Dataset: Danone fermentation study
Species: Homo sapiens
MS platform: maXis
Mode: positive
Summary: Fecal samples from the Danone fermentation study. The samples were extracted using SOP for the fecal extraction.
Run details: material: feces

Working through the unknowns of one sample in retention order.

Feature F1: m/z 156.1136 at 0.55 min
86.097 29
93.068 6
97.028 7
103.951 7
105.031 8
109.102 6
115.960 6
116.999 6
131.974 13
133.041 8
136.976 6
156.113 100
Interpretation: Small ions: 86.097 C5H12N+. Possible markers: 86.097 (leucine or isoleucine immonium).

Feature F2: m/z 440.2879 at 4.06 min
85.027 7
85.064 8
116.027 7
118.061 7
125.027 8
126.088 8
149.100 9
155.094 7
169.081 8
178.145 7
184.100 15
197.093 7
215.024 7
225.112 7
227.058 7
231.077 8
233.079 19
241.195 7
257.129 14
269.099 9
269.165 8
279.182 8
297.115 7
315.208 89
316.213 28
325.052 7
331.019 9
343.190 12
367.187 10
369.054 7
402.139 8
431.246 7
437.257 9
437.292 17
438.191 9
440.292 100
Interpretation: Tentative composition C26H38N3O3+. A better scan would help confirm this.
Peak formulas, by exact mass: 440.292: C26H38N3O3+ precursor; 343.190: C19H25N3O3+•; 315.208: C19H27N2O2+ loss of C7H11NO; 269.165: C17H21N2O+ loss of C9H17NO2; 257.129: C15H17N2O2+ loss of C11H21NO; 241.195: C18H25+ loss of C8H13N3O3; 233.079: C11H11N3O3+•; 231.077: C12H11N2O3+; 184.100: C12H12N2+•; 118.061: C3H8N3O2+

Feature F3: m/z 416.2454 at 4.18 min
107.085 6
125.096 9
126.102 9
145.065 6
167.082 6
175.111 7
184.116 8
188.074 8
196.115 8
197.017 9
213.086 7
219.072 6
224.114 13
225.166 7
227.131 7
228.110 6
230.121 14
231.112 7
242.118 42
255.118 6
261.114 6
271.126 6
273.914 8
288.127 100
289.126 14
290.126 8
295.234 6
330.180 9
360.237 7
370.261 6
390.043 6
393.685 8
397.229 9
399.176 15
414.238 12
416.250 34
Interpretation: Small ions: 126.102 C6H12N3+, 125.096 C8H13O+, 107.085 C8H11+.

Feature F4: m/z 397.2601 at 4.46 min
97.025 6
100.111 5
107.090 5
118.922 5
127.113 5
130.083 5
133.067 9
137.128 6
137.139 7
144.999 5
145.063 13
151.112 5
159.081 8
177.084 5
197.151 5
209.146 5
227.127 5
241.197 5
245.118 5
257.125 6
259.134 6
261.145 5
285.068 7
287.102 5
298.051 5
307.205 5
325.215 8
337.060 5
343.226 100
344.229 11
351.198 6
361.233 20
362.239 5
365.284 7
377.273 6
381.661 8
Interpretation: C22H37O6+; most likely C22H36O6 as [M+H]+. No structure assigned. A better scan would help confirm this.
Peak formulas, by exact mass: 343.226: C22H31O3+ loss of 3 H2O; 325.215: C22H29O2+ loss of H8O4; 307.205: C22H27O+ loss of H10O5; 227.127: C12H19O4+ loss of C10H18O2; 151.112: C10H15O+

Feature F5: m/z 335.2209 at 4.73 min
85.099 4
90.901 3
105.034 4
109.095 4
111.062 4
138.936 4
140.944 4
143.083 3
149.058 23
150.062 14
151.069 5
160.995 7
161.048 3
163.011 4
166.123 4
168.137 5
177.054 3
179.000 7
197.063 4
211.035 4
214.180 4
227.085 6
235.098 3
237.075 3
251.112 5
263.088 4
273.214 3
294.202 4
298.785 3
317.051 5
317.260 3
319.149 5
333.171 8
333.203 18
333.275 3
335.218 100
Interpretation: Tentative composition C18H32NaO4+. A better scan would help confirm this.

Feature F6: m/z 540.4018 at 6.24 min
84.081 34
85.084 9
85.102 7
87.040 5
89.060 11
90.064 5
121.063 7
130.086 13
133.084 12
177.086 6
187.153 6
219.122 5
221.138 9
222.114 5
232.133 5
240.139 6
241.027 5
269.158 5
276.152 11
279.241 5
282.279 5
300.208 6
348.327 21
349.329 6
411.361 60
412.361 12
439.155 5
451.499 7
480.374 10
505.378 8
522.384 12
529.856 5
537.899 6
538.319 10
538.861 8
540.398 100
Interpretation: Neutral losses: C5H7NO3 to 411.361. Small ions: 89.060 C4H9O2+, 85.102 C6H13+, 84.081 C5H10N+. Possible markers: 89.060 (polyethylene glycol unit), 84.081 (lysine or pipecolate immonium).

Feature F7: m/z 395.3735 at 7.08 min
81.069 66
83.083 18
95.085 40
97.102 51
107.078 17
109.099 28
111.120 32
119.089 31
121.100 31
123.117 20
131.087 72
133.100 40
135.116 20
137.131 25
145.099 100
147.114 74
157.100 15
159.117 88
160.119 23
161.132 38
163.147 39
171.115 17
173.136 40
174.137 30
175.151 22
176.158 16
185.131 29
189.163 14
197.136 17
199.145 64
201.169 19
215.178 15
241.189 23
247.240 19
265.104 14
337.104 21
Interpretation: Small ions: 161.132 C12H17+, 159.117 C12H15+, 157.100 C12H13+, 135.116 C10H15+, 123.117 C9H15+, 95.085 C7H11+.

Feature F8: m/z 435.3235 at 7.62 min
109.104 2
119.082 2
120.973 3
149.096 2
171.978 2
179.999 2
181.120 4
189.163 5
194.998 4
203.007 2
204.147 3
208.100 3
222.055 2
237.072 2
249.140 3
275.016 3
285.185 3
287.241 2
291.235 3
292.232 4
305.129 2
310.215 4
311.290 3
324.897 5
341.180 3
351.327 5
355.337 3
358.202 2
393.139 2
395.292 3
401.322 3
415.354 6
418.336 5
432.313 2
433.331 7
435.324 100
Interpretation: Tentative composition C28H44NaO2+. This ion alone may not settle the call.

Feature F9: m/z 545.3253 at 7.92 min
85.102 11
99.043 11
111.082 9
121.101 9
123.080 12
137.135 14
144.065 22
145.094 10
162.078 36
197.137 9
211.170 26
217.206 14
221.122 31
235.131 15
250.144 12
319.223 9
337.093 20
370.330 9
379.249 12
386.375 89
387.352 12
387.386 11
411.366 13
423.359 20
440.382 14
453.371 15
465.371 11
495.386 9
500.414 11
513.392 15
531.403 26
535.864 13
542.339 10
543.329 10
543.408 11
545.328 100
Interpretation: Small ions: 144.065 C6H10NO3+, 121.101 C9H13+, 85.102 C6H13+.

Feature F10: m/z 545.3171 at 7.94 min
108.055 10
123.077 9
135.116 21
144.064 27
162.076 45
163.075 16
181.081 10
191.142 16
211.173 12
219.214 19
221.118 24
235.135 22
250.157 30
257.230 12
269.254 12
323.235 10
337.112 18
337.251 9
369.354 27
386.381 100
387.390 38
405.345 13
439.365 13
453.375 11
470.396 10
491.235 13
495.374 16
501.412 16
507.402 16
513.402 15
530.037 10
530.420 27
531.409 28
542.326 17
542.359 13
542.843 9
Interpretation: Small ions: 135.116 C10H15+.

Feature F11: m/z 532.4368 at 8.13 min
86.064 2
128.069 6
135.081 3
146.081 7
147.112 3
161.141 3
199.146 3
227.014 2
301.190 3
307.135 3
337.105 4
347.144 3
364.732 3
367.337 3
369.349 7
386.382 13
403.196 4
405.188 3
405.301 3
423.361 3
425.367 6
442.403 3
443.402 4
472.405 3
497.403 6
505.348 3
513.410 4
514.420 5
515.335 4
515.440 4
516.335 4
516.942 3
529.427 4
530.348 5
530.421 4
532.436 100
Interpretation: Tentative composition C33H58NO4+.

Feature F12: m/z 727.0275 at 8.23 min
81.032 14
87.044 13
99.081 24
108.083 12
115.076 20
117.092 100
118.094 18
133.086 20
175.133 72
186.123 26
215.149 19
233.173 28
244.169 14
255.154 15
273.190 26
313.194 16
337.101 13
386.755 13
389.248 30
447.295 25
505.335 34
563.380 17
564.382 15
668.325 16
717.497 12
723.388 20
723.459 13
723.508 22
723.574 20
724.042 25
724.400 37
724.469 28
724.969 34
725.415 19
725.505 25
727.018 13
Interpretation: Small ions: 133.086 C6H13O3+, 99.081 C6H11O+, 87.044 C4H7O2+. Possible markers: 133.086 (polyethylene glycol unit).

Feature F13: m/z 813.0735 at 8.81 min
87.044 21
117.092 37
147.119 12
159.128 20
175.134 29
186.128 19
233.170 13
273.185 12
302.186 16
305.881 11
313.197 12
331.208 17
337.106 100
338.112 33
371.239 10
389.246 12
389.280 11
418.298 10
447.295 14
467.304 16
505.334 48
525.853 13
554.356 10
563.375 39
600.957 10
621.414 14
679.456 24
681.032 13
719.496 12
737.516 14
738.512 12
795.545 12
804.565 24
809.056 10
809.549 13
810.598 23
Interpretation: Neutral losses: C5H8O4 to 681.032. Small ions: 87.044 C4H7O2+.

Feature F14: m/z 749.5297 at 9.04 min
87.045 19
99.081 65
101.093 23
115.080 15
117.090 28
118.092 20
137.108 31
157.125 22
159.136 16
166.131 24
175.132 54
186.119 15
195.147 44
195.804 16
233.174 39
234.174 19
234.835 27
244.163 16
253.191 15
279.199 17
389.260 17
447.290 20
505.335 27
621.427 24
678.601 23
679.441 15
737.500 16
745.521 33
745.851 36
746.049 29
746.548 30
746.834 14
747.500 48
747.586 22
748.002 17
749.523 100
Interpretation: Small ions: 137.108 C8H13N2+, 99.081 C6H11O+.

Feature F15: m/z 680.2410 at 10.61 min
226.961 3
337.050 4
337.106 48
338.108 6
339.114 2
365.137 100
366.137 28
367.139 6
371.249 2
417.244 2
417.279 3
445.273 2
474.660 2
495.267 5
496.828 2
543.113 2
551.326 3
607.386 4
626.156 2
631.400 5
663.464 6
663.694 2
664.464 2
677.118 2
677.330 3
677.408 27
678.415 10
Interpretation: Formula candidates: C28H42NO18+, score 0.41.

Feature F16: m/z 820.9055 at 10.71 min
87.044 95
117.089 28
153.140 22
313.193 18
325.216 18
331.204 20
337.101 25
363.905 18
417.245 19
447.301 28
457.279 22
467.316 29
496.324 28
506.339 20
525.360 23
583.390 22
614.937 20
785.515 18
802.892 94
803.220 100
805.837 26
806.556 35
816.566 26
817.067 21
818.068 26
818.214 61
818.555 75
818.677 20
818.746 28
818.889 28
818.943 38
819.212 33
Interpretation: Neutral losses: H2O to 802.892. Small ions: 87.044 C4H7O2+.

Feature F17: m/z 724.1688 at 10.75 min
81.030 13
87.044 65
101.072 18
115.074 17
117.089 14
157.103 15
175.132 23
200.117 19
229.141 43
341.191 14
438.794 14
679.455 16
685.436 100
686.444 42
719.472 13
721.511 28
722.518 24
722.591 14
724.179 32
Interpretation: Small ions: 101.072 C4H9N2O+, 87.044 C4H7O2+.

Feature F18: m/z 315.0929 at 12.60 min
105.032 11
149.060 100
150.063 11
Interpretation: Formula candidates: C11H15N4O7+, score 0.28.
